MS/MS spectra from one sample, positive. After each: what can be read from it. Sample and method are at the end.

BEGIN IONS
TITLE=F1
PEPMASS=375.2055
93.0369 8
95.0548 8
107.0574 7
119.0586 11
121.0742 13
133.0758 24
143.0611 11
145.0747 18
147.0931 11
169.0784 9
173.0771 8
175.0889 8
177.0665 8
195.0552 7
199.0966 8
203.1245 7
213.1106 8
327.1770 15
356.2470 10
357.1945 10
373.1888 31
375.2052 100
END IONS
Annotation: Losses from the precursor: H2O to 357.1945. By mass alone: 133.0758 C8H9N2+. Retention time: 2.2 min.

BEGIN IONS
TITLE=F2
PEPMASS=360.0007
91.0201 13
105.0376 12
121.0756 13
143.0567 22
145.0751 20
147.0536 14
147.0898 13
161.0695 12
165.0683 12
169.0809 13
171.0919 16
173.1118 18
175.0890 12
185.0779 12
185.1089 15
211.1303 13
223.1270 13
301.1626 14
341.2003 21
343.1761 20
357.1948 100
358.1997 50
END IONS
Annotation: Not annotated. Retention time: 2.3 min.

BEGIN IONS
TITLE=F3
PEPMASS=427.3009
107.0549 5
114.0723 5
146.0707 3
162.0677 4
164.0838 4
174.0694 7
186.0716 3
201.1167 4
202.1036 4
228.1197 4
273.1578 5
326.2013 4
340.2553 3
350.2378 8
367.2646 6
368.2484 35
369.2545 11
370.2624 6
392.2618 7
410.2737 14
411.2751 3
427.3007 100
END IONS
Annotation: Losses from the precursor: NH3 to 410.2737. Retention time: 3.4 min.

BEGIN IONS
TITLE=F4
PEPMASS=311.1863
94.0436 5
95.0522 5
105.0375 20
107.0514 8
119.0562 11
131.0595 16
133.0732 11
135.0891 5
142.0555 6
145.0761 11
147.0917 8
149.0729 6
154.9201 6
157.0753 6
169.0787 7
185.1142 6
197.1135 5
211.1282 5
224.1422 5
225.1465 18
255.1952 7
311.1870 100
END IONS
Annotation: Unknown. Retention time: 5.3 min.

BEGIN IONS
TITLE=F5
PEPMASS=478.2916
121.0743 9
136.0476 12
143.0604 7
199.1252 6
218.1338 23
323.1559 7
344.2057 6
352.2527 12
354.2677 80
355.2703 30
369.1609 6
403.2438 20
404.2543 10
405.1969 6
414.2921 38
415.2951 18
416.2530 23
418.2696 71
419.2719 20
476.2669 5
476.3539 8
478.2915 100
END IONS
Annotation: Losses from the precursor: C2H4O2 to 418.2696. By mass alone: 143.0604 C9H7N2+. Retention time: 5.5 min.

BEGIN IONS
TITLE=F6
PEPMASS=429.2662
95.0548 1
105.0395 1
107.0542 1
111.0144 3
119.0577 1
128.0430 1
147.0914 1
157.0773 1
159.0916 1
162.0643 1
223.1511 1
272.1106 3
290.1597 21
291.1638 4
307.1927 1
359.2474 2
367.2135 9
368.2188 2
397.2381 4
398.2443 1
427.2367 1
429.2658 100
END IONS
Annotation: Losses from the precursor: CH4O to 397.2381. Retention time: 5.7 min.

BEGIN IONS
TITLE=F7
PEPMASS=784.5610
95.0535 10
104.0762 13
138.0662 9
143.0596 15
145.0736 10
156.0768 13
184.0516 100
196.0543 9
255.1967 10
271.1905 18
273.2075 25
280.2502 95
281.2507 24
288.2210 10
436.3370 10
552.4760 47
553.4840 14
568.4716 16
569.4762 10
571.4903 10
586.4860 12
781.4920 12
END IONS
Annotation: By mass alone: 156.0768 C6H10N3O2+, 138.0662 C6H8N3O+. Retention time: 8.3 min.

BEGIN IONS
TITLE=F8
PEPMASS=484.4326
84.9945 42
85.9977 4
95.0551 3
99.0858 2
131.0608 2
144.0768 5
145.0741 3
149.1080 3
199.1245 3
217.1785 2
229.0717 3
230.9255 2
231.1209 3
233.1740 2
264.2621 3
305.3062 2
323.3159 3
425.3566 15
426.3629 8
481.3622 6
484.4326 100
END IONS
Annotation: By mass alone: 144.0768 C5H10N3O2+, 131.0608 C8H7N2+. Retention time: 8.4 min.

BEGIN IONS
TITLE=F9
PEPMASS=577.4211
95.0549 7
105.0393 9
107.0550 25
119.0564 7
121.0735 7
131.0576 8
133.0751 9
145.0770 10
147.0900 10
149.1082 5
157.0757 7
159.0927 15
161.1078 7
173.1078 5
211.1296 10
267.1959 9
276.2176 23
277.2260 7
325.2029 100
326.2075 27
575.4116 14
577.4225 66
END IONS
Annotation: By mass alone: 173.1078 C11H13N2+, 161.1078 C10H13N2+. Retention time: 9.2 min.

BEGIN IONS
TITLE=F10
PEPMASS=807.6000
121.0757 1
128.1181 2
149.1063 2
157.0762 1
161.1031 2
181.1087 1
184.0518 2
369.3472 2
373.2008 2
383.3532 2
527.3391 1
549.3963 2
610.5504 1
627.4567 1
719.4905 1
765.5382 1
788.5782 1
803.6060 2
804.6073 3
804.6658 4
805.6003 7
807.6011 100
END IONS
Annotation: By mass alone: 128.1181 C6H14N3+. Retention time: 10.4 min.

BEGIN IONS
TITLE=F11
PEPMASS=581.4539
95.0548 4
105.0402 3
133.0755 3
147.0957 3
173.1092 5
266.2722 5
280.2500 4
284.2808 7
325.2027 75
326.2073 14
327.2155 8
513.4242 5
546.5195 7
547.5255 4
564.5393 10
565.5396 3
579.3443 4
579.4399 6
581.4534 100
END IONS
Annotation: Unknown. Retention time: 10.8 min.

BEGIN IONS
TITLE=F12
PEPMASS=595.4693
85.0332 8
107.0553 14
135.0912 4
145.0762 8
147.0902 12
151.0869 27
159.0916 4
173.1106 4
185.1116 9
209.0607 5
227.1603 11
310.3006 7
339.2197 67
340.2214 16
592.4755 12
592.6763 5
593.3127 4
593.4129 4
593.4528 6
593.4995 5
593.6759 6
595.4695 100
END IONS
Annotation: By mass alone: 151.0869 C8H11N2O+, 135.0912 C8H11N2+. Retention time: 10.9 min.

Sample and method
Sample origin: Lobophytum sp.
MS platform: maXis
Run details: material: soft coral extract
Study: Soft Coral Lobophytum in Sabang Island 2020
Keywords: Soft Coral, Diterpene, Cembranoids
